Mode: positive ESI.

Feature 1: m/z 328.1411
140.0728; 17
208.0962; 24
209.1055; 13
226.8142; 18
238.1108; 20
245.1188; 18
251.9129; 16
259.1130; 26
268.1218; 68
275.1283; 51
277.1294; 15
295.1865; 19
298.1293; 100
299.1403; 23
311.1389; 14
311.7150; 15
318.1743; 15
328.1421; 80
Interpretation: Precursor loses CH2O to 298.1293. Formula: undetermined. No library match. Elutes at 334 s.

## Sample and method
Sample origin: Mus musculus
Instrument: maXis
Health: autism spectrum disorder model
Study: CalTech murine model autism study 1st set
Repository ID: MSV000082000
